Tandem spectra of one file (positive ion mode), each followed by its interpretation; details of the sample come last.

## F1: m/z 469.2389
469.2392 : 100 [C22H38NaO9+ precursor] / 99.0441 : 26 [C5H7O2+] / 125.0962 : 22 / 183.1019 : 19 [C10H15O3+] / 95.0856 : 18 [C7H11+] / 127.0755 : 17 [C7H11O2+] / 107.0857 : 17 [C8H11+] / 123.0806 : 17 / 109.0650 : 16 [C7H9O+] / 165.0911 : 16 [C10H13O2+] / 209.1175 : 14 [C12H17O3+] / 121.1012 : 13 / 227.1274 : 13 / 81.0701 : 12 [C6H9+] / 149.0965 : 12 [C10H13O+] / 133.1011 : 11 [C10H13+] / 95.0492 : 11 [C6H7O+] / 153.0912 : 11 [C9H13O2+] / 161.0965 : 11 [C11H13O+] / 93.0700 : 11 [C7H9+] / 97.0649 : 11 [C6H9O+] / 109.1013 : 10 [C8H13+] / 163.1116 : 10 [C11H15O+] / 135.0807 : 10 / 111.0805 : 10 [C7H11O+] / 71.0495 : 9 [C4H7O+] / 83.0493 : 9 [C5H7O+] / 167.1070 : 9 [C10H15O2+] / 125.0598 : 9 [C7H9O2+] / 119.0858 : 9 [C9H11+] / 145.1010 : 8 [C11H13+] / 85.0650 : 8 [C5H9O+] / 127.1119 : 8 [C8H15O+] / 189.1115 : 8 [C9H17O4+] / 179.1072 : 8 [C11H15O2+] / 97.1014 : 8 [C7H13+]
-> Tentative composition C22H38NaO9+. Observed at 3.0 min.

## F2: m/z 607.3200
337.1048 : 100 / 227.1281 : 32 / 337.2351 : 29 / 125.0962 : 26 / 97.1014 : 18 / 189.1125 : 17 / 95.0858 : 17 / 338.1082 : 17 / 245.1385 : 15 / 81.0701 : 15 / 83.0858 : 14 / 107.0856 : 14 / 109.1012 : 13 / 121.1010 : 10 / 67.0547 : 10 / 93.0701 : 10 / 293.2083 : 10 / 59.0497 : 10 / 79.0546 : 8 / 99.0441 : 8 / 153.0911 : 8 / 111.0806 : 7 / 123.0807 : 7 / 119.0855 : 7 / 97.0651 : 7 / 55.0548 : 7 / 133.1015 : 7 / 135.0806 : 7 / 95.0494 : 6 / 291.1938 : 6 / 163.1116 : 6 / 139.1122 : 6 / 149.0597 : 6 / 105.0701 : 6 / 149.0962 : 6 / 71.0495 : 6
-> Fragments with one fitting formula: 133.1015 C10H13+, 119.0855 C9H11+, 109.1012 C8H13+, 107.0856 C8H11+, 105.0701 C8H9+, 97.1014 C7H13+, 95.0858 C7H11+, 93.0701 C7H9+, 83.0858 C6H11+, 81.0701 C6H9+, 79.0546 C6H7+, 67.0547 C5H7+, 59.0497 C3H7O+, 55.0548 C4H7+. Observed at 3.9 min.

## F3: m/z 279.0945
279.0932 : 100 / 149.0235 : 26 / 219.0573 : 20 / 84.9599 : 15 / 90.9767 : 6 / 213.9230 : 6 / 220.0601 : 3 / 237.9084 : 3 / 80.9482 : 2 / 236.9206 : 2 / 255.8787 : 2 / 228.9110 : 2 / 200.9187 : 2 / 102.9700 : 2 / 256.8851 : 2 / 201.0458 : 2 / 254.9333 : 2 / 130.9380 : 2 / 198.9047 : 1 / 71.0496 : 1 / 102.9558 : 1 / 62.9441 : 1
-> The ion is C18H16OP+. A better scan would help confirm this. Observed at 7.8 min.

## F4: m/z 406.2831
201.1488 : 100 [C11H21O3+] / 227.1282 : 91 / 371.2436 : 79 [C20H35O6+ loss of H2O + NH3] / 125.0963 : 76 / 189.1124 : 62 [C9H17O4+] / 57.0704 : 59 [C4H9+] / 245.1385 : 55 [C12H21O5+] / 97.1013 : 51 [C7H13+] / 127.1119 : 41 [C8H15O+] / 372.2469 : 20 / 149.0600 : 17 [C9H9O2+] / 109.1013 : 17 [C8H13+] / 171.1019 : 16 [C9H15O3+] / 107.0857 : 15 [C8H11+] / 83.0857 : 14 [C6H11+] / 67.0547 : 13 [C5H7+] / 202.1522 : 13 / 228.1317 : 12 / 55.0547 : 10 [C4H7+] / 249.1465 : 9 / 135.0805 : 8 / 246.1417 : 8 / 153.0911 : 8 [C9H13O2+] / 81.0701 : 7 [C6H9+] / 57.0340 : 7 [C3H5O+] / 190.1159 : 6 / 145.1225 : 6 [C8H17O2+] / 126.0997 : 6 / 69.0339 : 5 [C4H5O+] / 143.1068 : 5 [C8H15O2+] / 93.0701 : 4 [C7H9+]
-> Tentative composition C20H40NO7+. Observed at 3.8 min.

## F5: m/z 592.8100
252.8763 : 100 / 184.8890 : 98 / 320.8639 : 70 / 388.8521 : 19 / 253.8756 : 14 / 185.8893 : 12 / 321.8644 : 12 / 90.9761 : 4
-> Likely inorganic or metal-containing ion. Observed at 7.7 min.

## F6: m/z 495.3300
89.0598 : 100 / 133.0861 : 57 / 71.0859 : 28 [C5H11+] / 57.0704 : 24 [C4H9+] / 283.1750 : 20 [C12H27O7+] / 85.1014 : 19 [C6H13+] / 177.1124 : 16 / 495.3261 : 12 [C26H48NaO7+ precursor] / 479.3947 : 11 / 365.1938 : 6 [C18H30NaO6+] / 73.0651 : 5 [C4H9O+]
-> Tentative composition C26H48NaO7+. Observed at 5.0 min.

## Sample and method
Sample origin: Homo sapiens
MS platform: Q Exactive
Sample metadata: material: arm skin swab; extract: ethanol-water (9:1); method: C18 reverse phase, positive ESI, Q Exactive; time: day 3
Accession: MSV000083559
